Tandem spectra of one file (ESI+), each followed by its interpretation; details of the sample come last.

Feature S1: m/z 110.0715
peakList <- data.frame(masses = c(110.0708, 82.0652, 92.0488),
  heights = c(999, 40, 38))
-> Composition C5H8N3+; not identified further. A better scan would help confirm this. Retention 10.0 min.

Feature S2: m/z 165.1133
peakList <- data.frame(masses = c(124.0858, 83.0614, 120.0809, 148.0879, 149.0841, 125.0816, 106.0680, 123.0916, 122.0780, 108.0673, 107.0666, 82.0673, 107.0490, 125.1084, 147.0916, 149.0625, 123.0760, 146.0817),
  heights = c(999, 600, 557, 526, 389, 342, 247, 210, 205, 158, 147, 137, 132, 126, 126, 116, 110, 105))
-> Possibly a dimer of the ion at 83.0614. Low-mass fragments fit 123.0916 C7H11N2+. Formula: undetermined. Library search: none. Retention 9.9 min.

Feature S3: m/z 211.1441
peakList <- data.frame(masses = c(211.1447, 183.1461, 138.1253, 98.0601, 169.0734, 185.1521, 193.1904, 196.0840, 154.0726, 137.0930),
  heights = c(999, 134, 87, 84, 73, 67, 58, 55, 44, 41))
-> Composition C11H19N2O2+; not identified further. Retention 9.5 min.

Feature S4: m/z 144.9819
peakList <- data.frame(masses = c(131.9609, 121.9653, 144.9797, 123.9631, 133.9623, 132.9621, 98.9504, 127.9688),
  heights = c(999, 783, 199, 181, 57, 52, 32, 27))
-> Likely inorganic or metal-containing ion. Retention 9.8 min.

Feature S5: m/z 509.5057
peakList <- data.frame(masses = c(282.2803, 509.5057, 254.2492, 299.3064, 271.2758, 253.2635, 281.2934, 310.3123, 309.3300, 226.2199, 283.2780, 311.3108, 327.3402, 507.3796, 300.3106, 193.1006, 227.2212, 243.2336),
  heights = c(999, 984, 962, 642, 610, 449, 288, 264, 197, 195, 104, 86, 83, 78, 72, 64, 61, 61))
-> Likely N-[2-(tetradecanoylamino)ethyl]hexadecanamide, CCCCCCCCCCCCCCCC(=O)NCCNC(=O)CCCCCCCCCCCCC or a close isomer (C32H64N2O2, [M+H]+). A better scan would help confirm this. Retention 9.3 min.
Candidates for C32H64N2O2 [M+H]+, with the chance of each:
  0.72 N-[2-(tetradecanoylamino)ethyl]hexadecanamide, CCCCCCCCCCCCCCCC(=O)NCCNC(=O)CCCCCCCCCCCCC
  0.28 none of these
Peak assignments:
  253.2635 C16H33N2+
  281.2934 C18H37N2+
  282.2803 C18H36NO+
  299.3064 C18H39N2O+
  509.5057 C32H65N2O2+ precursor

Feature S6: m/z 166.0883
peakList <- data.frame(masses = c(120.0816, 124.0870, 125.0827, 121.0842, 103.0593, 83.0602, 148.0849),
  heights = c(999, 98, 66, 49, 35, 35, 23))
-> Ion formula probably C6H16NO2S+. A better scan would help confirm this. Retention 9.9 min.

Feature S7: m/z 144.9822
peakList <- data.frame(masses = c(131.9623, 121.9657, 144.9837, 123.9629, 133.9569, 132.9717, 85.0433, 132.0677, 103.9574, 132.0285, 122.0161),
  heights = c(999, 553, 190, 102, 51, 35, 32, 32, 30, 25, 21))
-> Likely inorganic or metal-containing ion. Retention 9.3 min.

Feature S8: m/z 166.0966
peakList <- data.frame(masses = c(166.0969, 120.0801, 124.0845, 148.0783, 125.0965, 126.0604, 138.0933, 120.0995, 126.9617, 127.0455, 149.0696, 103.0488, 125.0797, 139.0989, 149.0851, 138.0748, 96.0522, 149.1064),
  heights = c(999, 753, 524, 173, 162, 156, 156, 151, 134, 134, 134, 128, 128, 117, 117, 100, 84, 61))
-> Composition C8H12N3O+; not identified further. A better scan would help confirm this. Retention 9.6 min.

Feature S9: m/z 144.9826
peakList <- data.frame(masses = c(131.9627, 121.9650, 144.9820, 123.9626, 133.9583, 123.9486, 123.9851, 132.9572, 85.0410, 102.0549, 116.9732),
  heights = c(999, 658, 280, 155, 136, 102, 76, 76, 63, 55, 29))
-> Likely inorganic or metal-containing ion. Retention 9.2 min.

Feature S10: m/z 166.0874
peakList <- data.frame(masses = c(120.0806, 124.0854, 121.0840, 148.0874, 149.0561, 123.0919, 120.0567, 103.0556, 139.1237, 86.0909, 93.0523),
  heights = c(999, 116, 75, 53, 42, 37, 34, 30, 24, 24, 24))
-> Ion formula probably C9H12NO2+. A better scan would help confirm this. Retention 9.8 min.
Candidates, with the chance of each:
  0.27 Cinnamic acid, O=C(O)C=Cc1ccccc1 as [M+NH4]+
  0.09 Phenylalanine, NC(Cc1ccccc1)C(=O)O as [M+H]+
  0.64 none of these

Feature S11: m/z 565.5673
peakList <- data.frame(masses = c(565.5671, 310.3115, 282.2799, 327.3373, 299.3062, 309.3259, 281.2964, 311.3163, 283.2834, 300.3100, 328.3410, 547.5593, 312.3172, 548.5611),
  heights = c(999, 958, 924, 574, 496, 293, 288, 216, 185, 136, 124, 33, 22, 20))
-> Likely N-[2-(hexadecanoylamino)ethyl]octadecanamide, CCCCCCCCCCCCCCCCCC(=O)NCCNC(=O)CCCCCCCCCCCCCCC or a close isomer (C36H72N2O2, [M+H]+). Likely class: Fatty Acyls. Retention 9.6 min.
Candidates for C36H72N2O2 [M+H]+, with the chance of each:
  0.73 N-[2-(hexadecanoylamino)ethyl]octadecanamide, CCCCCCCCCCCCCCCCCC(=O)NCCNC(=O)CCCCCCCCCCCCCCC
  0.27 none of these
Peak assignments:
  281.2964 C18H37N2+
  282.2799 C18H36NO+
  299.3062 C18H39N2O+
  309.3259 C20H41N2+
  310.3115 C20H40NO+
  327.3373 C20H43N2O+
  565.5671 C36H73N2O2+ precursor

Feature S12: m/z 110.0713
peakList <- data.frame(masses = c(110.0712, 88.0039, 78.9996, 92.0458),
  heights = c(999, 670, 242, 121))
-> Likely formula C5H7N3 ([M+H]+, ion C5H8N3+). Retention 9.3 min.

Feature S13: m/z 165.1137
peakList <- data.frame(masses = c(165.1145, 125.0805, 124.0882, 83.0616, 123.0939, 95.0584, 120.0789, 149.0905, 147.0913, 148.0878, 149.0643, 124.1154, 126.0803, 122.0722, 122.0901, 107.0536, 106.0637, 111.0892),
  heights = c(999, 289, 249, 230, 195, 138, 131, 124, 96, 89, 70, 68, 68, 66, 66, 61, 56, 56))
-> Ion formula probably C8H13N4+. A better scan would help confirm this. Retention 10.0 min.

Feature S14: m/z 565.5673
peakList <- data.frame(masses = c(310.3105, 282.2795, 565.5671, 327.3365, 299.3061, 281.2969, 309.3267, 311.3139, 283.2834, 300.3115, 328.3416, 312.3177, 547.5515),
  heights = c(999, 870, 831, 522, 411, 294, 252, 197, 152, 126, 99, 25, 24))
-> Likely N-[2-(hexadecanoylamino)ethyl]octadecanamide, CCCCCCCCCCCCCCCCCC(=O)NCCNC(=O)CCCCCCCCCCCCCCC or a close isomer (C36H72N2O2, [M+H]+). Likely class: Fatty Acyls. Retention 9.6 min.
Candidates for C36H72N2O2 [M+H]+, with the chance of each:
  0.73 N-[2-(hexadecanoylamino)ethyl]octadecanamide, CCCCCCCCCCCCCCCCCC(=O)NCCNC(=O)CCCCCCCCCCCCCCC
  0.27 none of these
Peak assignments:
  282.2795 C18H36NO+
  299.3061 C18H39N2O+
  309.3267 C20H41N2+
  310.3105 C20H40NO+
  327.3365 C20H43N2O+
  565.5671 C36H73N2O2+ precursor

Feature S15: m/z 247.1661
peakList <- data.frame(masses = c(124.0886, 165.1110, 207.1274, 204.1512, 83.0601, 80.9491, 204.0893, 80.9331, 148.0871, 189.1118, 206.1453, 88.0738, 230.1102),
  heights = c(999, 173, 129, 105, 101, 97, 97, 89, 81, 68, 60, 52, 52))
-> Ion formula probably C12H19N6+. A better scan would help confirm this. Some main peaks are unassigned, so the spectrum may be mixed. Retention 10.0 min.

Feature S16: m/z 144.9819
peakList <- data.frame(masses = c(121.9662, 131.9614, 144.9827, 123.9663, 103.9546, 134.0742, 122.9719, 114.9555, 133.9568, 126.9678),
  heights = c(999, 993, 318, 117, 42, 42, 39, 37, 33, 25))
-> Likely inorganic or metal-containing ion. Retention 9.8 min.

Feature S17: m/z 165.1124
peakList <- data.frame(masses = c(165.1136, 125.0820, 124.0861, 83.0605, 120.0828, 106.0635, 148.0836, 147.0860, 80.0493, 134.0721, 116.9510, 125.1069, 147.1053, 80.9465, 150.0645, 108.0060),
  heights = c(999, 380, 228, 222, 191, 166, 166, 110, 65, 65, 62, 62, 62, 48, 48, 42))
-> Ion formula probably C8H13N4+. A better scan would help confirm this. Retention 9.9 min.

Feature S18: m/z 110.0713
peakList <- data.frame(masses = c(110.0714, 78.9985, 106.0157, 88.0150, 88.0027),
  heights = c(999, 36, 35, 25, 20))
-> Likely formula C5H7N3 ([M+H]+, ion C5H8N3+). Retention 10.0 min.

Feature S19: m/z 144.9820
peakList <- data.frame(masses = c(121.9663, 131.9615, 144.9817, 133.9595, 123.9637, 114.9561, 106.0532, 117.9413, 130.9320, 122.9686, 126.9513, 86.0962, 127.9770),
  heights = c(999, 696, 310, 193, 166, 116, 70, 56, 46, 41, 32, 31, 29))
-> Likely inorganic or metal-containing ion. Retention 9.8 min.

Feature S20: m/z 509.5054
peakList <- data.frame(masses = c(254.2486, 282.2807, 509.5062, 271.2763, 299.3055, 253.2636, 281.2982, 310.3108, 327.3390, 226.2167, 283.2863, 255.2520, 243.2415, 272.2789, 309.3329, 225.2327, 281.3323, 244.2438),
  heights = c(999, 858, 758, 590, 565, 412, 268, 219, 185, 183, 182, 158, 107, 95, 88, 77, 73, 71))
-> Tentatively N-[2-(tetradecanoylamino)ethyl]hexadecanamide, CCCCCCCCCCCCCCCC(=O)NCCNC(=O)CCCCCCCCCCCCC or a related isomer (C32H64N2O2, [M+H]+). A better scan would help confirm this. Retention 9.3 min.
Candidates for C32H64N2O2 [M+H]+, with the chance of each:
  0.67 N-[2-(tetradecanoylamino)ethyl]hexadecanamide, CCCCCCCCCCCCCCCC(=O)NCCNC(=O)CCCCCCCCCCCCC
  0.33 none of these
Peak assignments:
  225.2327 C14H29N2+
  226.2167 C14H28NO+
  243.2415 C14H31N2O+
  253.2636 C16H33N2+
  254.2486 C16H32NO+
  299.3055 C18H39N2O+
  310.3108 C20H40NO+
  509.5062 C32H65N2O2+ precursor

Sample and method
Species named by the depositors: Homo sapiens
Acquired on: maXis
Method: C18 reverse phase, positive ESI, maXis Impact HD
Setting: aerobic
Strain: Enterococcus faecalis TX1322
Medium: reinforced clostridial medium
Material: culture supernatant
Extract: SPE, 100% methanol elution
Study: HMP cultures full set
Tags: bacteria, cultures, gut
Accession: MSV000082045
